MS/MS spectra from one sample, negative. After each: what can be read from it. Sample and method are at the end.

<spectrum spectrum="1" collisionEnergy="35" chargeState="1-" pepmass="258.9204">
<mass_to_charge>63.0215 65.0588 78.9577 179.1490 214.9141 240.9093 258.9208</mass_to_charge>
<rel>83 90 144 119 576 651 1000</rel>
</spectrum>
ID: Likely inorganic or metal-containing ion. Estimated probability 0.80. Retention time: 747 s.

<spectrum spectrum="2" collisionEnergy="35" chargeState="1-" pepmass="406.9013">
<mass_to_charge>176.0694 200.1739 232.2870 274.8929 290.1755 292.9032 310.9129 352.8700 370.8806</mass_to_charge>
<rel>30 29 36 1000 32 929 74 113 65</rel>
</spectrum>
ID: Likely inorganic or metal-containing ion. Estimated probability 0.80. Retention time: 750 s.

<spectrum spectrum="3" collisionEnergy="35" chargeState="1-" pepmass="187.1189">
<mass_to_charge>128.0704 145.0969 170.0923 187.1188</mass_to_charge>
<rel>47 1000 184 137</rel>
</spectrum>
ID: Likely formula C7H16N4O2 ([M-H]-, ion C7H15N4O2-). Retention time: 766 s.

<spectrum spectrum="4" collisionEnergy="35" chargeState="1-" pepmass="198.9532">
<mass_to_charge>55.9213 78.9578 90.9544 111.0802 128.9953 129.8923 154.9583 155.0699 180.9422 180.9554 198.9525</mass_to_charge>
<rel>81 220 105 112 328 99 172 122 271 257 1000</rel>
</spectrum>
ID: Likely inorganic or metal-containing ion. Estimated probability 0.80. The spectrum may be mixed. Retention time: 795 s.

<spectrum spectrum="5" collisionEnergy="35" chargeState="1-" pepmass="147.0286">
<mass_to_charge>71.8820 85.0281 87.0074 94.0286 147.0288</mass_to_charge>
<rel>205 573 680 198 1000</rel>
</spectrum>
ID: The ion is C5H7O5-. This scan alone may not settle the call. Retention time: 812 s.

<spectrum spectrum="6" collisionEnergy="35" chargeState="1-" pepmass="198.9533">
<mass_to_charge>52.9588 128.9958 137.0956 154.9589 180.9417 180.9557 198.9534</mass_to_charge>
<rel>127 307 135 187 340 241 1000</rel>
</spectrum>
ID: Likely inorganic or metal-containing ion. Estimated probability 0.80. The spectrum may be mixed. Retention time: 850 s.

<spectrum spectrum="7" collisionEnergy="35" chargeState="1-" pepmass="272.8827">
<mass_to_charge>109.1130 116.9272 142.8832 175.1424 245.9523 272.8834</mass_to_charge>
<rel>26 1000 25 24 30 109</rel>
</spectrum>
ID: Likely inorganic or metal-containing ion. Estimated probability 0.65. Retention time: 856 s.

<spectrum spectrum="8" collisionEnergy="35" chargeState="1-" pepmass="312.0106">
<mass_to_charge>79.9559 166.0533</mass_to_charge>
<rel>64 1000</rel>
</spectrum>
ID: Tentative formulas, best first: C11H10N3O4S2- 0.29. Retention time: 870 s.

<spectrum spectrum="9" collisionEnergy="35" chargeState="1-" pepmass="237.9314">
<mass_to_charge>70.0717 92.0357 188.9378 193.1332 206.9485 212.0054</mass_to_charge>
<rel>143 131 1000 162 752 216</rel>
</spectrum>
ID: Likely inorganic or metal-containing ion. Estimated probability 0.80. Retention time: 893 s.

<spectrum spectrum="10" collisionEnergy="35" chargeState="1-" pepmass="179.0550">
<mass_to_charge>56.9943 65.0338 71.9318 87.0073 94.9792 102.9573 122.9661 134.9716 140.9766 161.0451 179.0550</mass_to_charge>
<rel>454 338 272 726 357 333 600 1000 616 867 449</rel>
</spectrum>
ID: Best ion formula, uncertain: C6H11O6-. This scan alone may not settle the call. Much of the strong signal is not assigned to this ion. The spectrum may be mixed. Retention time: 906 s.

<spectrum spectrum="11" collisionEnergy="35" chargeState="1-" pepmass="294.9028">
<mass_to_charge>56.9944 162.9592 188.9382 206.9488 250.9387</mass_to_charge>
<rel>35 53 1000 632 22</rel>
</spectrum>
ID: Likely inorganic or metal-containing ion. Estimated probability 0.80. Retention time: 946 s.

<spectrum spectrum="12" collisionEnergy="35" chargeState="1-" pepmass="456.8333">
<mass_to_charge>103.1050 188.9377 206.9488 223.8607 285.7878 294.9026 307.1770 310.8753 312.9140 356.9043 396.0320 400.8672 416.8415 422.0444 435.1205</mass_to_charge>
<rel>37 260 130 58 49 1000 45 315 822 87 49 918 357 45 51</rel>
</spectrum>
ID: Likely inorganic or metal-containing ion. Estimated probability 0.80. Retention time: 946 s.

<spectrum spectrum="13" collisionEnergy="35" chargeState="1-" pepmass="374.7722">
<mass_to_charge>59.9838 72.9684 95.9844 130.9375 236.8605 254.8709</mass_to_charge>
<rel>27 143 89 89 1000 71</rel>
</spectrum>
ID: Likely inorganic or metal-containing ion. Estimated probability 0.80. Retention time: 957 s.

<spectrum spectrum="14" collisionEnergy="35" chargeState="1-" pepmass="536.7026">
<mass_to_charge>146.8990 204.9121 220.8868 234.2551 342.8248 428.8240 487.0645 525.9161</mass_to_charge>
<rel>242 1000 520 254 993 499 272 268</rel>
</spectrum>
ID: Likely inorganic or metal-containing ion. Estimated probability 0.65. Retention time: 977 s.

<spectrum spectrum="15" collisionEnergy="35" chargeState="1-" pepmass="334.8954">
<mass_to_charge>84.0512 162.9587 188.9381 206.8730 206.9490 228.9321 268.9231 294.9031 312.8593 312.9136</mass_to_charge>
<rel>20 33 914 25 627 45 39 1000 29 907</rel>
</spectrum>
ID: Likely inorganic or metal-containing ion. Estimated probability 0.80. Retention time: 987 s.

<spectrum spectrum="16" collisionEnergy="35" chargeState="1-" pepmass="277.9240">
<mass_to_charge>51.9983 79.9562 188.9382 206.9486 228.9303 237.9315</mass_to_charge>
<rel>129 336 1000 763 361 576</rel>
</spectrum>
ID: Likely inorganic or metal-containing ion. Estimated probability 0.80. Retention time: 997 s.

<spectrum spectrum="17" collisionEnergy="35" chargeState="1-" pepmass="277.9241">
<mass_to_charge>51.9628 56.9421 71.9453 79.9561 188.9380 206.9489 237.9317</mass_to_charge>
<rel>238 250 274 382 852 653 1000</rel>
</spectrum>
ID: Likely inorganic or metal-containing ion. Estimated probability 0.80. Retention time: 1082 s.

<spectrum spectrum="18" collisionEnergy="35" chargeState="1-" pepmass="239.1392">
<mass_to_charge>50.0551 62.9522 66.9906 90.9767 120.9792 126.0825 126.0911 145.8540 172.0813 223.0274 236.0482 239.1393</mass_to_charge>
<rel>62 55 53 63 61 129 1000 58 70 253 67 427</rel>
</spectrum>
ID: Best ion formula, uncertain: C12H19N2O3-. Retention time: 1129 s.

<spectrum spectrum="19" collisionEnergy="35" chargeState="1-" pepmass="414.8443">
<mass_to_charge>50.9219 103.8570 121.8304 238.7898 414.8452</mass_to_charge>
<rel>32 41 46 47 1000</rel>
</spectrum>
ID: Likely inorganic or metal-containing ion. Estimated probability 0.65. Retention time: 1145 s.

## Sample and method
Sample origin: Mus musculus
MS platform: Thermo Q Exactive Orbitrap
Study design: Atlas of fetal mouse metabolism during mid-to-late gestation in normal and diabetic (Akita) pregnancy using 13C-glucose infusion. Fetal tissues were harvested at several embryonic days and infusion time points. This dataset covers placenta samples from wild type and Akita dams.
Genotype: wild type
Material: placenta
Method: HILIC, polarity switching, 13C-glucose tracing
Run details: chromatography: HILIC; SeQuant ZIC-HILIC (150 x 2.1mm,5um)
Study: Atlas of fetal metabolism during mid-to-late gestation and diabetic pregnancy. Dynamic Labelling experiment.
